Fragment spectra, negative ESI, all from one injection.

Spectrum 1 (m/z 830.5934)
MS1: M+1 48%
strong (>30%): 78.9594 [O3P-] 91.9916
medium (5-30%): 240.0329 240.3041 281.2489 [C18H33O2-] 318.8687 350.3398 772.5758
Interpretation: Tentative composition C45H85NO10P-. This scan alone may not settle the call. (p = 0.80). Retention 8.4 min. Energy setting: 53.

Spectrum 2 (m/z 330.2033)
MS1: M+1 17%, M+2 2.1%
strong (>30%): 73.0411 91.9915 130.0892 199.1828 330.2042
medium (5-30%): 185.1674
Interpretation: Tentative composition C15H28N3O5-. This scan alone may not settle the call. Retention 8.4 min. Energy setting: 53.

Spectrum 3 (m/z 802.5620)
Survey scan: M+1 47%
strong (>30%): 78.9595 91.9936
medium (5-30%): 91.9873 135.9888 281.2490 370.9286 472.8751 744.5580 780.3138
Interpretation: Composition C43H81NO10P-; not identified further. This scan alone may not settle the call. Retention 8.5 min. Energy setting: 53.

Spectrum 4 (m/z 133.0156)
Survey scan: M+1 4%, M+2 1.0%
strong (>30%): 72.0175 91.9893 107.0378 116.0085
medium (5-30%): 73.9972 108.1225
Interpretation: Tentative composition C5HN4O-. This scan alone may not settle the call. Much of the strong signal is not assigned to this ion. Retention 8.6 min. Energy setting: 53.

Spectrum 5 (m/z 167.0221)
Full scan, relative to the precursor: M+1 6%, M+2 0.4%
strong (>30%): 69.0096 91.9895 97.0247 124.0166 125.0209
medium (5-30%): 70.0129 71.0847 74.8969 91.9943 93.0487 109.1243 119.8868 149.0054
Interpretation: Tentative composition C5H3N4O3-. Much of the strong signal is not assigned to this ion. Retention 8.8 min. Energy setting: 53.

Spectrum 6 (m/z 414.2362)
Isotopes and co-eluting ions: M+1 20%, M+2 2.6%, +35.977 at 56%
strong (>30%): 74.0249 [C2H4NO2-] 101.0727 [C4H9N2O-] 129.1050 200.1410 [C9H18N3O2-] 201.1445
medium (5-30%): 87.0571 [C3H7N2O-] 88.0410 [C3H6NO2-] 91.9901 102.0762 115.0888 [C5H11N2O-] 139.0886 [C7H11N2O-] 186.1249 [C8H16N3O2-] 281.1991 [C14H25N4O2-] 383.6581
Interpretation: Ion C18H32N5O6-, likely [M-H]- of C18H33N5O6; structure open. This scan alone may not settle the call. (p = 0.89). Retention 8.9 min. Energy setting: 53.
Ranked candidates for C18H33N5O6 [M-H]-: CCC(C)C(N)C(=O)NCC(=O)NC(C(=O)NC(C)C(=O)NCC(=O)O)C(C)C: 12%; CC(NC(=O)C(N)C(C)C)C(=O)NC(C(=O)NC(C)C(=O)NCC(=O)O)C(C)C: 6%; CC(C)CC(N)C(=O)NCC(=O)NC(C(=O)NC(C)C(=O)NCC(=O)O)C(C)C (in silico): 3%; something else: 79%

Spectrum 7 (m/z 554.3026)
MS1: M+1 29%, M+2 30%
strong (>30%): 78.9594 279.2335 [C18H31O2-] 281.2490 [C18H33O2-] 504.3096
medium (5-30%): 91.9914 506.3229
weak (<5%): 80.9638 280.2361
Interpretation: Tentatively the lipid LPC 18:2 (C26H50NO7P, [M+Cl]-). This scan alone may not settle the call. (p = 0.66). Retention 8.9 min. Energy setting: 53.

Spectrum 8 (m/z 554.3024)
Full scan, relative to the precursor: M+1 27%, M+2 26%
strong (>30%): 78.9595 91.9918 [C2H3ClNO-] 279.2330 [C18H31O2-] 280.2368 505.3131
medium (5-30%): 51.0163 183.1791 191.8531 266.2207 439.1042 491.2763 519.0181
Interpretation: Tentatively the lipid LPC 18:2 (C26H50NO7P, [M+Cl]-). This scan alone may not settle the call. (p = 0.66). Retention 9.0 min. Energy setting: 53.

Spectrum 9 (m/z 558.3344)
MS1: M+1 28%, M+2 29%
strong (>30%): 78.9594 283.2644 [C18H35O2-]
medium (5-30%): 508.3404
weak (<5%): 79.9578 91.9894 224.0699 284.2675 285.2695
Interpretation: Tentatively the lipid LPC 18:0 (C26H54NO7P, [M+Cl]-). (p = 0.60). Retention 9.0 min. Energy setting: 53.

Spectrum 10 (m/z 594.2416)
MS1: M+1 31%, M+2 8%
strong (>30%): 79.9577 515.2880 [C26H43O10- (HNS2 lost)]
medium (5-30%): 80.9656 [HO3S-] 106.9821 124.0088
Interpretation: Ion C26H44NO10S2-, likely [M-H]- of C26H45NO10S2; structure open. (p = 0.79). Retention 9.0 min. Energy setting: 53.
Ranked candidates for C26H45NO10S2 [M-H]-: 3-Sulfocholyltaurine, CC(CCC(=O)NCCS(=O)(=O)O)C1CCC2C3C(O)CC4CC(OS(=O)(=O)O)CCC4(C)C3CC(O)C12C: 8%; CC(CCC(=O)NCCS(=O)(=O)O)C1CCC2C3C(OS(=O)(=O)O)C(O)C4CC(O)CCC4(C)C3CCC12C: 6%; something else: 86%

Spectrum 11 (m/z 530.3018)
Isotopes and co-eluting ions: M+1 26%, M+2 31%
strong (>30%): 78.9595 255.2333 [C16H31O2-]
medium (5-30%): 480.3100
weak (<5%): 224.0703 256.2372 257.2394 482.3142
Interpretation: Likely the lipid LPC 16:0 (C24H50NO7P, [M+Cl]-). (p = 0.81). Retention 9.1 min. Energy setting: 53.

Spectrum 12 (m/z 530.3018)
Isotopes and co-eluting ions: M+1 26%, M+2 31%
strong (>30%): 78.9595 256.2368
medium (5-30%): 255.2333 [C16H31O2-] 481.3132
weak (<5%): 224.0702
Interpretation: Tentatively the lipid LPC 16:0 (C24H50NO7P, [M+Cl]-). (p = 0.68). Retention 9.1 min. Energy setting: 53.

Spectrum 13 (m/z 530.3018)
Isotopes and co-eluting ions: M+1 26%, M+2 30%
strong (>30%): 78.9595 256.2369
medium (5-30%): 255.2332 [C16H31O2-] 481.3113
weak (<5%): 91.9918 [C2H3ClNO-] 168.0442
Interpretation: Tentatively the lipid LPC 16:0 (C24H50NO7P, [M+Cl]-). (p = 0.68). Retention 9.1 min. Energy setting: 53.

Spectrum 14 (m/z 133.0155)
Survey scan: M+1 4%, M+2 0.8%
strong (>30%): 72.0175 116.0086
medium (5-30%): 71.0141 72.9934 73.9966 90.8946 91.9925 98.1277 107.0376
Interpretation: Tentative composition C5HN4O-. This scan alone may not settle the call. Much of the strong signal is not assigned to this ion. Retention 9.5 min. Energy setting: 53.

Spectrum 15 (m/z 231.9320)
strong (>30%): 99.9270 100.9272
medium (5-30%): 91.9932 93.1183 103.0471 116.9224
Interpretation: Likely inorganic or metal-containing ion. (p = 0.80). Retention 10.0 min. Energy setting: 53.

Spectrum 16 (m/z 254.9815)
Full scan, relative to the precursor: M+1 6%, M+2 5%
strong (>30%): 80.9656 [HO3S-] 99.0098 [C4H3O3-] 112.9894
medium (5-30%): 59.0139 [C2H3O2-] 72.9936 [C2HO3-] 91.9919 131.0164 160.9759 173.0101 [C6H5O6- (H2O3S lost)] 210.0800
Interpretation: Ion C6H7O9S-, likely [M-H]- of C6H8O9S; structure open. (p = 0.70). Retention 10.1 min. Energy setting: 53.
Ranked candidates for C6H8O9S [M-H]-: ascorbic acid 2-sulfate, O=C1OC(C(O)CO)C(O)=C1OS(=O)(=O)O: 21%; Ascorbic acid 3-sulfate, O=C1OC(C(O)CO)C(OS(=O)(=O)O)=C1O: 8%; O=C1OC(C(O)CO)(S(=O)(=O)O)C(O)=C1O: 5%; something else: 66%

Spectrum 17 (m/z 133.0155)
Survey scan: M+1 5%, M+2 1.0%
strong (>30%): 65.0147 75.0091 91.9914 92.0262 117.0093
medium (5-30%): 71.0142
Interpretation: Fragments with one fitting formula: 75.0091 C2H3O3-, 71.0142 C3H3O2-. Retention 10.1 min. Energy setting: 53.

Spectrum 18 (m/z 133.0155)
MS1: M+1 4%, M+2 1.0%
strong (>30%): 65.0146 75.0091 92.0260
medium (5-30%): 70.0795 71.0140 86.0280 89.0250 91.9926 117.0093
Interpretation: Neutral losses: CO2 to 89.0250. Fragments with one fitting formula: 75.0091 C2H3O3-, 71.0140 C3H3O2-. Retention 10.2 min. Energy setting: 53.

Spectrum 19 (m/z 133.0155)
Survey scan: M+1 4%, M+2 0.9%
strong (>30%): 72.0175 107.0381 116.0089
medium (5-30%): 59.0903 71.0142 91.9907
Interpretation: Tentative composition C5HN4O-. This scan alone may not settle the call. Much of the strong signal is not assigned to this ion. Retention 10.3 min. Energy setting: 53.

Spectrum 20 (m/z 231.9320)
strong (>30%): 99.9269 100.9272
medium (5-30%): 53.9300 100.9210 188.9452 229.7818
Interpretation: Likely inorganic or metal-containing ion. (p = 0.65). Retention 10.4 min. Energy setting: 53.

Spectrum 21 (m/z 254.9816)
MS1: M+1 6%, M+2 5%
strong (>30%): 80.9657 [HO3S-] 99.0097 [C4H3O3-] 112.9896
medium (5-30%): 59.0138 [C2H3O2-] 62.0445 71.0141 [C3H3O2-] 72.9933 [C2HO3-] 87.0092 [C3H3O3-] 90.0055 173.0100 [C6H5O6- (H2O3S lost)]
Interpretation: Tentative composition C6H7O9S-. (p = 0.72). Retention 10.5 min. Energy setting: 53.

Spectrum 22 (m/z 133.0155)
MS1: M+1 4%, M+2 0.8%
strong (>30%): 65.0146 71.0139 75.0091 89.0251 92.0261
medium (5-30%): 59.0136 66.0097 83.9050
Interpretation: Ion C4H5O5-, likely [M-H]- of C4H6O5; structure open. Retention 10.5 min. Energy setting: 53.

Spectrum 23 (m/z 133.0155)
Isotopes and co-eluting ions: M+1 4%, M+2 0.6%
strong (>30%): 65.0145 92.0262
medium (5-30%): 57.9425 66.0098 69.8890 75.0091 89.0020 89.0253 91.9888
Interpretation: Tentative composition C5HN4O-. Much of the strong signal is not assigned to this ion. Retention 10.6 min. Energy setting: 53.

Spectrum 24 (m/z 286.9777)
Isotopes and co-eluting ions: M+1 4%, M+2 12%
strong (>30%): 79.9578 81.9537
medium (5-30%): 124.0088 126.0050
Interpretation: Likely inorganic or metal-containing ion. (p = 0.80). Retention 11.0 min. Energy setting: 53.

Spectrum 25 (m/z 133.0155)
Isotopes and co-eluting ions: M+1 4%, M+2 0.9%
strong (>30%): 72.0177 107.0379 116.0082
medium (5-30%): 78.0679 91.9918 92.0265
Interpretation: Tentative composition C5HN4O-. This scan alone may not settle the call. Much of the strong signal is not assigned to this ion. Retention 11.1 min. Energy setting: 53.

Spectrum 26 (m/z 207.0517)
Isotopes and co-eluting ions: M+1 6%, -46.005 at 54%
strong (>30%): 55.9081 73.0299 [C3H5O2-] 91.9898 91.9949 170.9833
Interpretation: Tentative composition C7H11O7-. This scan alone may not settle the call. (p = 0.87). Retention 11.3 min. Energy setting: 53.

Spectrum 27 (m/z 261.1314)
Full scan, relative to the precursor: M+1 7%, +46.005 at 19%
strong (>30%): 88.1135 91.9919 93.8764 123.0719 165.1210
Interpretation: Tentative composition C8H17N6O4-. This scan alone may not settle the call. Much of the strong signal is not assigned to this ion. Retention 11.4 min. Energy setting: 53.

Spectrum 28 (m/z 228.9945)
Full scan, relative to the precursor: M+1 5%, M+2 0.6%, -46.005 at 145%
strong (>30%): 68.9958 [CF3-]
medium (5-30%): 69.9993 91.9926 97.9322 113.9906 182.8569
Interpretation: Tentative composition C4H3F6O4-. This scan alone may not settle the call. (p = 0.82). Retention 11.4 min. Energy setting: 53.

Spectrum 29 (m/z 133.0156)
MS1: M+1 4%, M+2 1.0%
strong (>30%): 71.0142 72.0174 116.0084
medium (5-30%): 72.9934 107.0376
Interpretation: Tentative composition C5HN4O-. This scan alone may not settle the call. Much of the strong signal is not assigned to this ion. Retention 11.5 min. Energy setting: 53.

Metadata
Organism: Mus musculus
Acquired on: Thermo Q Exactive Orbitrap
Study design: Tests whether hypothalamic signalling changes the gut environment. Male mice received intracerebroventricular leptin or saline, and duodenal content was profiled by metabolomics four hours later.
Sample metadata: dose: 3 µg per mouse; material: duodenum intestinal content; time: 4 h after injection; treatment: intracerebroventricular leptin; sample source: Intestinal content
Data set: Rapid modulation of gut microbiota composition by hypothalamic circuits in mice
